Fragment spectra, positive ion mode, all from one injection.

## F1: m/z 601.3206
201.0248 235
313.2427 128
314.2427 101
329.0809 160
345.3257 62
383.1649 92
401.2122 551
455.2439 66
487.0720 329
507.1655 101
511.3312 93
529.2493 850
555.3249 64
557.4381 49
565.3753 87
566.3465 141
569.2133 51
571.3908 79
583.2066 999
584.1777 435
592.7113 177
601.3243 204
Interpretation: Composition C30H49O12+; not identified further. This scan alone may not settle the call. Some main peaks are unassigned, so the spectrum may be mixed. It comes off at 560 s.

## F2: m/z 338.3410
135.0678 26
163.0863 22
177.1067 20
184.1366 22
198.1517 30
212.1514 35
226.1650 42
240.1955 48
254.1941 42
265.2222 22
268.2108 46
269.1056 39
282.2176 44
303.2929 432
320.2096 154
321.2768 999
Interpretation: Composition C22H44NO+; not identified further. This scan alone may not settle the call. Some main peaks are unassigned, so the spectrum may be mixed. It comes off at 585 s.

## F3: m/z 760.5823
184.0233 999 C7H6NO5+
496.4333 28
575.5220 222
605.5831 35
606.5840 507 C39H76NO3+
669.4077 23
674.3989 78
707.3969 28
716.4429 30
725.4006 130
742.4343 138
743.3920 185
Interpretation: Composition C42H83NO8P+; not identified further. This scan alone may not settle the call. It comes off at 588 s.

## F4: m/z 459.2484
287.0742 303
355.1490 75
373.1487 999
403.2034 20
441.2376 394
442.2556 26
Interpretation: Composition C25H35N2O6+; not identified further. This scan alone may not settle the call. It comes off at 562 s.

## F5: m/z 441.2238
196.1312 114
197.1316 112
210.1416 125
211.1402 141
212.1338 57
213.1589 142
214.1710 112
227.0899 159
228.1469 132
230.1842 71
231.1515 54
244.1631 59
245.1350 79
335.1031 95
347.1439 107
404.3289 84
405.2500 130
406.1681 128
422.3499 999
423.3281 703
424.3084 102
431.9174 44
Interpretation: Tentative composition C24H34NaO6+. This scan alone may not settle the call. Some main peaks are unassigned, so the spectrum may be mixed. It comes off at 572 s.

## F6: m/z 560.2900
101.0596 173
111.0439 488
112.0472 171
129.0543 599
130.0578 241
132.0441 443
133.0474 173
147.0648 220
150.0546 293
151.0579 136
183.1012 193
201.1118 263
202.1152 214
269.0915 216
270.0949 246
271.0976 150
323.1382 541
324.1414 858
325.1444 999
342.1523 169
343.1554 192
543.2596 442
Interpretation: Low-mass fragments fit 111.0439 C6H7O2+, 101.0596 C5H9O2+. It comes off at 597 s.

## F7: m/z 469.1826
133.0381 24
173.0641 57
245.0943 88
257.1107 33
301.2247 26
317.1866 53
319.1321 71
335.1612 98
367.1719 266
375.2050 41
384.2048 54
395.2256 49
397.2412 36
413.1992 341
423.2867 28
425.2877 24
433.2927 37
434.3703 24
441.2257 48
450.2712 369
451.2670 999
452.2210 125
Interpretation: Tentative composition C24H30NaO8+. Some main peaks are unassigned, so the spectrum may be mixed. It comes off at 574 s.

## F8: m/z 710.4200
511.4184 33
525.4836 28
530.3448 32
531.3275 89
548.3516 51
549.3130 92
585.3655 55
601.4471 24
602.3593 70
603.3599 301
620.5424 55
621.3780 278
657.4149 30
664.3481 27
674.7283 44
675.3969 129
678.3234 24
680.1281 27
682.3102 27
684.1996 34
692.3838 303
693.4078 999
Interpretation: Tentative composition C34H62NO14+. The selected precursor is its M+2 isotope peak. It comes off at 557 s.

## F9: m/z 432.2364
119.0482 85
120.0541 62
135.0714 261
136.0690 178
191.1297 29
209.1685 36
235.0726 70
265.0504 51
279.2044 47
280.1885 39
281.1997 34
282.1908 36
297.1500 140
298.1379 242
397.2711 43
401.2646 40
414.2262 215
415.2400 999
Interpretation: Tentative composition C24H34NO6+. This scan alone may not settle the call. Some main peaks are unassigned, so the spectrum may be mixed. It comes off at 599 s.

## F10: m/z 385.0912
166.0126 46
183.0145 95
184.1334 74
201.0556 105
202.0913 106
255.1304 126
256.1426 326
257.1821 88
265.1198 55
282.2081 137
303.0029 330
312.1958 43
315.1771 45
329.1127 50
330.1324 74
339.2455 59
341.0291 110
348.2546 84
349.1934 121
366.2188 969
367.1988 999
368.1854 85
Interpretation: Tentative composition C20H17O8+. This scan alone may not settle the call. Some main peaks are unassigned, so the spectrum may be mixed. It comes off at 573 s.

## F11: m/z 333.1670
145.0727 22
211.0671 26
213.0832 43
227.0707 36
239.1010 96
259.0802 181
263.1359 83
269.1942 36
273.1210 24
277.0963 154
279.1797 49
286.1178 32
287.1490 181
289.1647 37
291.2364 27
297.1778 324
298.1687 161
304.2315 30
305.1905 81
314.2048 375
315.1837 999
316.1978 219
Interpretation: Tentative composition C17H26NaO5+. This scan alone may not settle the call. Some main peaks are unassigned, so the spectrum may be mixed. It comes off at 565 s.

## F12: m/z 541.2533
101.0598 170 C5H9O2+
106.0653 90 C7H8N+
111.0442 507 C6H7O2+
129.0547 495 C6H9O3+
132.0444 571 C8H6NO+
147.0653 133 C6H11O4+
150.0549 575 C8H8NO2+
160.1122 44 C11H14N+
183.1017 191 C10H15O3+
192.1021 24
201.1123 252 C10H17O4+
204.1021 54 C12H14NO2+
225.1024 32
243.1131 36
269.0922 281 C15H13N2O3+
287.1029 68 C15H15N2O4+
297.1600 40 C18H21N2O2+
323.1390 999 C19H19N2O3+
341.1495 233 C19H21N2O4+
361.1180 28
395.1967 153 C23H27N2O4+
541.2548 95 C29H37N2O8+ (precursor)
Interpretation: Tentative composition C29H37N2O8+. Another ion of the same compound would help confirm this. It comes off at 593 s.

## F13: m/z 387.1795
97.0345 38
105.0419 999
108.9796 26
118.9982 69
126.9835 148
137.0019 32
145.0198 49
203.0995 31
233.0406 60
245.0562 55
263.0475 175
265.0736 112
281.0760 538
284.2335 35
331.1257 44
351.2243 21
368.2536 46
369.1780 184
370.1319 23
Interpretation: Tentative composition C22H27O6+. This scan alone may not settle the call. Some main peaks are unassigned, so the spectrum may be mixed. It comes off at 567 s.

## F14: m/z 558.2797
101.0596 69 C5H9O2+
106.0649 39
111.0439 266 C6H7O2+
129.0543 366 C6H9O3+
132.0441 218 C8H6NO+
147.0650 171 C6H11O4+
150.0546 151 C8H8NO2+
183.1013 162 C10H15O3+
201.1118 287 C10H17O4+
204.1016 22
243.1124 23
269.0916 279 C15H13N2O3+
287.1026 49 C15H15N2O4+
297.1591 25
323.1382 999 C19H19N2O3+
341.1489 185 C19H21N2O4+
350.1594 22
353.1484 22
361.1175 38
395.1959 88 C23H27N2O4+
451.1847 104
541.2536 249 C29H37N2O8+ loss of NH3
Interpretation: Likely formula C29H36N2O8 ([M+NH4]+, ion C29H40N3O8+). It comes off at 589 s.

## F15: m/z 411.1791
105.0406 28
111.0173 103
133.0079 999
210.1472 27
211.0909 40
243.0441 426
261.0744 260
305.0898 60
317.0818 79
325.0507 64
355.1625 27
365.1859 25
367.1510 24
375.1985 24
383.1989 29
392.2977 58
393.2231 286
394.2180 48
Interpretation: Tentative composition C24H27O6+. This scan alone may not settle the call. Some main peaks are unassigned, so the spectrum may be mixed. It comes off at 593 s.

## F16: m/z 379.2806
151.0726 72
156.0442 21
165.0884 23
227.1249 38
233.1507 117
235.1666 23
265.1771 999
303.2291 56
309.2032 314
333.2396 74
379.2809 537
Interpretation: No confident match or formula. It comes off at 549 s.

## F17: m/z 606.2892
95.0855 31
97.1012 22
113.0596 999 C6H9O2+
133.0648 42 C9H9O+
135.0803 97 C9H11O+
173.0960 271 C12H13O+
191.1066 35
209.1169 346 C12H17O3+
517.2413 21
Interpretation: Likely formula C31H40O11 ([M+NH4]+, ion C31H44NO11+). It comes off at 545 s.

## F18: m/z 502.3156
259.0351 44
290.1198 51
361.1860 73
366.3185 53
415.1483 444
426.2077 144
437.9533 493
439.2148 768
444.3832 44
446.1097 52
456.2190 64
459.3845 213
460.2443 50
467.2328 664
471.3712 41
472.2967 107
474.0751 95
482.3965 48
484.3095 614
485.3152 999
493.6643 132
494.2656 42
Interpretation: Composition C29H44NO6+; not identified further. This scan alone may not settle the call. Some main peaks are unassigned, so the spectrum may be mixed. It comes off at 596 s.

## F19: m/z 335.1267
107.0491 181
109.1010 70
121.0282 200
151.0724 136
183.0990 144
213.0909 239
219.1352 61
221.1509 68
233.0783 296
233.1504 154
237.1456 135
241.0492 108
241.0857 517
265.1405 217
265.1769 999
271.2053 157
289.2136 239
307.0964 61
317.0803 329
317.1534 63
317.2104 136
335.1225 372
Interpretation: Tentative composition C21H19O4+. It comes off at 551 s.

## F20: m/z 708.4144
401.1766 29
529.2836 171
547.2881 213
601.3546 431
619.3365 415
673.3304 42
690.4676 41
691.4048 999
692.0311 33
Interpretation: Composition C34H62NO14+; not identified further. This scan alone may not settle the call. It comes off at 554 s.

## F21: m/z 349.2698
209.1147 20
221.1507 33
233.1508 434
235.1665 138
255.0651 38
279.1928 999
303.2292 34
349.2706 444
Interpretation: Tentative formulas, best first: C20H38NaO3+, score 0.16. It comes off at 550 s.

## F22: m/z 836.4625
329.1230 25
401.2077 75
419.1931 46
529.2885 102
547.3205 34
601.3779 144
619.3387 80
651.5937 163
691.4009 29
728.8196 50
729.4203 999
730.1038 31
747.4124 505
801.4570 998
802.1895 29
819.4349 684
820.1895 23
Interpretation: Tentative composition C40H70NO17+. This scan alone may not settle the call. It comes off at 563 s.

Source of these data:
Organism: Homo sapiens
Instrument: LTQ Orbitrap Velos
Study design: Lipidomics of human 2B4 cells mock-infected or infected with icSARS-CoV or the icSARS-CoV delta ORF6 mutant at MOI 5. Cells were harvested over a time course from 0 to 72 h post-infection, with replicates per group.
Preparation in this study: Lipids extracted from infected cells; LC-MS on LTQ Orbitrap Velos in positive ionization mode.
Treatment: icSARS-CoV delta ORF6 mutant infection
Material: cells
Dose: MOI 5
Strain: 2B4
Method: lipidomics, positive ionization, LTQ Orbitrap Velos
Time: 48 h post-infection
Dataset: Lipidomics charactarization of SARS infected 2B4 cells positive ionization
